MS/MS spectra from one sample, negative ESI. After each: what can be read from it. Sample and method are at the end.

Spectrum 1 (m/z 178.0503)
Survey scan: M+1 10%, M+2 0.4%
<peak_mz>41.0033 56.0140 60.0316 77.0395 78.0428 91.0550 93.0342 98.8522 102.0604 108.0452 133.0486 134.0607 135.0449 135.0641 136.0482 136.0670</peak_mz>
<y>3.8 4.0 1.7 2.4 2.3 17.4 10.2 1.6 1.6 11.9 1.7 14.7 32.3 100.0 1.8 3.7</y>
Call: Composition C9H8NO3-; not identified further. Much of the strong signal is not assigned to this ion. Elutes at 309 s. Energy setting: 35.

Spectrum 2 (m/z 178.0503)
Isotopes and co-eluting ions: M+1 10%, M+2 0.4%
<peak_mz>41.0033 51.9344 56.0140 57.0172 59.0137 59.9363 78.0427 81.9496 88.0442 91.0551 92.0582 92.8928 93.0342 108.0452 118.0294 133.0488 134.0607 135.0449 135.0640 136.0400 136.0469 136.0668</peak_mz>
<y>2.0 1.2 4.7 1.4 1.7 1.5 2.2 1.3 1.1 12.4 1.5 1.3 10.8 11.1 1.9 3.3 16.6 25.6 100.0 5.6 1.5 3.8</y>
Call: Composition C9H8NO3-; not identified further. Much of the strong signal is not assigned to this ion. Elutes at 310 s. Energy setting: 35.

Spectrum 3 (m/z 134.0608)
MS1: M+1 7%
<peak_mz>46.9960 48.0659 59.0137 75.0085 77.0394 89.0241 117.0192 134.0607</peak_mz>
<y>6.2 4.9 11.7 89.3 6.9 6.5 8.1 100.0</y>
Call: Composition C8H8NO-; not identified further. This scan alone may not settle the call. Much of the strong signal is not assigned to this ion. Elutes at 309 s. Energy setting: 35.

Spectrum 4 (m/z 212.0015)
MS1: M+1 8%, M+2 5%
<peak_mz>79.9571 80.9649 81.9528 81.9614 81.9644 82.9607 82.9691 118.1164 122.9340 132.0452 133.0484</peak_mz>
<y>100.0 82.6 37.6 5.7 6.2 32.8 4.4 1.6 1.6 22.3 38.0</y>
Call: [M-H]- of C8H7NO4S, probably Indoxyl sulfate, O=S(=O)(O)Oc1c[nH]c2ccccc12. Class: Organic sulfuric acids and derivatives. (p = 0.87). Elutes at 312 s. Energy setting: 35.
Peaks: m/z 80.9649 HO3S-; m/z 132.0452 C8H6NO- from *Oc1c[nH]c2ccccc12
Chance of each structure for C8H7NO4S [M-H]-: 0.87 Indoxyl sulfate, O=S(=O)(O)Oc1c[nH]c2ccccc12; 0.13 other

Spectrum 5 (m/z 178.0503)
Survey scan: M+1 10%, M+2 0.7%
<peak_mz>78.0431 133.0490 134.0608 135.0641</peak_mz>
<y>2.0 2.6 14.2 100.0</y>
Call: Composition C9H8NO3-; not identified further. Much of the strong signal is not assigned to this ion. Elutes at 306 s. Energy setting: 35.

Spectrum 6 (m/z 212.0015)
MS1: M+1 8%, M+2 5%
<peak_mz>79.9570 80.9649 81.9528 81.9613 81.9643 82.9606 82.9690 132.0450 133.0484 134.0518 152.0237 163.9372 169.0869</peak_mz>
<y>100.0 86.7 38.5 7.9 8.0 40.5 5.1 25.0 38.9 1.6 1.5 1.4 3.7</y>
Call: [M-H]- of C8H7NO4S, probably Indoxyl sulfate, O=S(=O)(O)Oc1c[nH]c2ccccc12. Class: Organic sulfuric acids and derivatives. (p = 0.87). Elutes at 309 s. Energy setting: 35.
Peaks: m/z 80.9649 HO3S-; m/z 132.0450 C8H6NO- from *Oc1c[nH]c2ccccc12
Chance of each structure for C8H7NO4S [M-H]-: 0.87 Indoxyl sulfate, O=S(=O)(O)Oc1c[nH]c2ccccc12; 0.13 other

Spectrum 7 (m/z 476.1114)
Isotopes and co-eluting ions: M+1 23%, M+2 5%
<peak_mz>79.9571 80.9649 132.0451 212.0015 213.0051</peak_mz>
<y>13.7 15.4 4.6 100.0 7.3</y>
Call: Tentative formulas, best first: C21H22N3O8S- (score 0.77, explains 100%). If right, neutral C21H23N3O8S, [M-H]-. Assuming C21H22N3O8S-: peaks explained: 212.0015 C8H6NO4S-, 132.0451 C8H6NO-, 80.9649 HO3S-. Elutes at 312 s. Energy setting: 35.

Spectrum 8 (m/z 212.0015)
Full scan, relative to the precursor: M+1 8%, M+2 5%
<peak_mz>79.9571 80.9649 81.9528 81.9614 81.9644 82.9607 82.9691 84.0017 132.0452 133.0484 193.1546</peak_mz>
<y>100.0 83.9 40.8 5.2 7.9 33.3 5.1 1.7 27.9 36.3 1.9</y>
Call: [M-H]- of C8H7NO4S, probably Indoxyl sulfate, O=S(=O)(O)Oc1c[nH]c2ccccc12. Class: Organic sulfuric acids and derivatives. (p = 0.87). Elutes at 308 s. Energy setting: 35.
Peaks: m/z 80.9649 HO3S-; m/z 132.0452 C8H6NO- from *Oc1c[nH]c2ccccc12
Chance of each structure for C8H7NO4S [M-H]-: 0.87 Indoxyl sulfate, O=S(=O)(O)Oc1c[nH]c2ccccc12; 0.13 other

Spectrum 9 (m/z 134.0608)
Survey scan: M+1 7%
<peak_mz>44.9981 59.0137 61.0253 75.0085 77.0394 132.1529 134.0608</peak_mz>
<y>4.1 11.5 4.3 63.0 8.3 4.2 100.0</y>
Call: Composition C8H8NO-; not identified further. This scan alone may not settle the call. Elutes at 308 s. Energy setting: 35.

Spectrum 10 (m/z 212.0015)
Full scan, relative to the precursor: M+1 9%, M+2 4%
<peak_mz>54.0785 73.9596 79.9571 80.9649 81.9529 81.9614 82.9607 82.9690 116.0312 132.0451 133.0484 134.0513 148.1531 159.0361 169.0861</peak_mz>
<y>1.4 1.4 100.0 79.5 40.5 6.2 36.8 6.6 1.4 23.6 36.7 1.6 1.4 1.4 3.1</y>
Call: [M-H]- of C8H7NO4S, probably Indoxyl sulfate, O=S(=O)(O)Oc1c[nH]c2ccccc12. Class: Organic sulfuric acids and derivatives. (p = 0.87). Elutes at 310 s. Energy setting: 35.
Peaks: m/z 80.9649 HO3S-; m/z 132.0451 C8H6NO- from *Oc1c[nH]c2ccccc12
Chance of each structure for C8H7NO4S [M-H]-: 0.87 Indoxyl sulfate, O=S(=O)(O)Oc1c[nH]c2ccccc12; 0.13 other

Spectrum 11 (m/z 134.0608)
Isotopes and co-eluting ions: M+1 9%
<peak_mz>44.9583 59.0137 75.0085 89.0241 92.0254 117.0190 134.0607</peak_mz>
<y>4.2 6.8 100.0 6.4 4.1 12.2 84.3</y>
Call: Composition C8H8NO-; not identified further. This scan alone may not settle the call. Much of the strong signal is not assigned to this ion. Elutes at 311 s. Energy setting: 35.

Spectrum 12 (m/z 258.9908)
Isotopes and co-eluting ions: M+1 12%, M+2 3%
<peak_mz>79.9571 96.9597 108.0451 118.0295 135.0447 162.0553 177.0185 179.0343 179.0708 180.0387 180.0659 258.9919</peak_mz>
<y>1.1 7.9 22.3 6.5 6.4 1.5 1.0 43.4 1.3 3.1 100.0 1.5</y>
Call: Likely formula C9H8O7S ([M-H]-, ion C9H7O7S-). Much of the strong signal is not assigned to this ion. Elutes at 308 s. Energy setting: 35.

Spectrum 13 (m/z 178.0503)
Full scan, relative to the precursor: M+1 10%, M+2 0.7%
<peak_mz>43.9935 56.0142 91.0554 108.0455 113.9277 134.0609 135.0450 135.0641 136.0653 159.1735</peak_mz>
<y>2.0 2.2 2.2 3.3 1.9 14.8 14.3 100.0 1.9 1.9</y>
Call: Composition C9H8NO3-; not identified further. Much of the strong signal is not assigned to this ion. Elutes at 307 s. Energy setting: 35.

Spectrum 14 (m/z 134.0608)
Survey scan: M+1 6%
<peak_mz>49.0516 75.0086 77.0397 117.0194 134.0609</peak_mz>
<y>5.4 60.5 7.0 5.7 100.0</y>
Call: Composition C8H8NO-; not identified further. This scan alone may not settle the call. Elutes at 307 s. Energy setting: 35.

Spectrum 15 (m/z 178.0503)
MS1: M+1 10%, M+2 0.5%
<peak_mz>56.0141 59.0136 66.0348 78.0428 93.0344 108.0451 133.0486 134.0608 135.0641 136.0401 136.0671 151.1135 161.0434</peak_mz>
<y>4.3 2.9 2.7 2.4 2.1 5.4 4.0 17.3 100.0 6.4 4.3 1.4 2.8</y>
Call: Composition C9H8NO3-; not identified further. Much of the strong signal is not assigned to this ion. Elutes at 312 s. Energy setting: 35.

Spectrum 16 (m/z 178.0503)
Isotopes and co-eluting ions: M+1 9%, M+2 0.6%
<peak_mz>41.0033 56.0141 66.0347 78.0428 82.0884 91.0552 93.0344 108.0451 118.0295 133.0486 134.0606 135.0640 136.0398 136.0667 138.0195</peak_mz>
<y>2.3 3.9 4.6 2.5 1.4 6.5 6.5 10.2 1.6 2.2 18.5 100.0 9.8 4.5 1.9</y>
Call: Composition C9H8NO3-; not identified further. Much of the strong signal is not assigned to this ion. Elutes at 311 s. Energy setting: 35.

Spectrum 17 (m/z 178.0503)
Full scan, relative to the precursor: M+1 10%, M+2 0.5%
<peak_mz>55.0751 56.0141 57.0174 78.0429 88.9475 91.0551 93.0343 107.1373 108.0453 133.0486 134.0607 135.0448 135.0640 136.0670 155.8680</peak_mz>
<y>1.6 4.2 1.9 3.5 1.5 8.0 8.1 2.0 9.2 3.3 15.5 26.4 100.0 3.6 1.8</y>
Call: Composition C9H8NO3-; not identified further. Much of the strong signal is not assigned to this ion. Elutes at 308 s. Energy setting: 35.

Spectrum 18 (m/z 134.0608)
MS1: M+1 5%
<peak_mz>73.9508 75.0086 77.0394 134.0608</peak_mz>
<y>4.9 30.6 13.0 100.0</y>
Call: Composition C8H8NO-; not identified further. This scan alone may not settle the call. Elutes at 306 s. Energy setting: 35.

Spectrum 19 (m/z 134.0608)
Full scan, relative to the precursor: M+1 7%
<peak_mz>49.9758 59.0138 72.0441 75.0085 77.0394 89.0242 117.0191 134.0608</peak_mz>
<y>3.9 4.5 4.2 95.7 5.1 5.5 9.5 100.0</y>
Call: Composition C8H8NO-; not identified further. This scan alone may not settle the call. Elutes at 310 s. Energy setting: 35.

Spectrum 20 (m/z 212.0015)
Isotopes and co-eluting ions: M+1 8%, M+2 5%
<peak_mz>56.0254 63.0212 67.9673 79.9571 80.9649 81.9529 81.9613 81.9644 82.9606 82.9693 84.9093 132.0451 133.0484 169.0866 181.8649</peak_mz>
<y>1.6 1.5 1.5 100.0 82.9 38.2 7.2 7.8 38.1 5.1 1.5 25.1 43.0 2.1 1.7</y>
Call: [M-H]- of C8H7NO4S, probably Indoxyl sulfate, O=S(=O)(O)Oc1c[nH]c2ccccc12. Class: Organic sulfuric acids and derivatives. (p = 0.87). Elutes at 311 s. Energy setting: 35.
Peaks: m/z 80.9649 HO3S-; m/z 132.0451 C8H6NO- from *Oc1c[nH]c2ccccc12
Chance of each structure for C8H7NO4S [M-H]-: 0.87 Indoxyl sulfate, O=S(=O)(O)Oc1c[nH]c2ccccc12; 0.13 other

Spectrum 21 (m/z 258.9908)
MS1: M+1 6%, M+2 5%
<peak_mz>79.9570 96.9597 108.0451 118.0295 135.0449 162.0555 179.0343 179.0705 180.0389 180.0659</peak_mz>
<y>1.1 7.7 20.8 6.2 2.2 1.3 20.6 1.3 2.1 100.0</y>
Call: Likely formula C9H8O7S ([M-H]-, ion C9H7O7S-). Much of the strong signal is not assigned to this ion. Elutes at 309 s. Energy setting: 35.

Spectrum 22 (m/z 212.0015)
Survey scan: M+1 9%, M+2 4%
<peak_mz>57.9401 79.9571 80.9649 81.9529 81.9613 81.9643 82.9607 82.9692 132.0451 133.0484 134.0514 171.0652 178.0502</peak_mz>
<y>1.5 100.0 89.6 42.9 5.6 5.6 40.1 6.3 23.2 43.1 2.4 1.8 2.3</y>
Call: [M-H]- of C8H7NO4S, probably Indoxyl sulfate, O=S(=O)(O)Oc1c[nH]c2ccccc12. Class: Organic sulfuric acids and derivatives. (p = 0.87). Elutes at 307 s. Energy setting: 35.
Peaks: m/z 80.9649 HO3S-; m/z 132.0451 C8H6NO- from *Oc1c[nH]c2ccccc12
Chance of each structure for C8H7NO4S [M-H]-: 0.87 Indoxyl sulfate, O=S(=O)(O)Oc1c[nH]c2ccccc12; 0.13 other

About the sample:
Instrument: Thermo Orbitrap Exploris 480
Study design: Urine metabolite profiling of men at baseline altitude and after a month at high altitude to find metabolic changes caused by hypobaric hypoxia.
Run type: pooled QC
Sample: chromatography: Reversed phase; ACQUITY UPLC HSS C18 (100 x 2.1mm,1.8um); material: Urine
Data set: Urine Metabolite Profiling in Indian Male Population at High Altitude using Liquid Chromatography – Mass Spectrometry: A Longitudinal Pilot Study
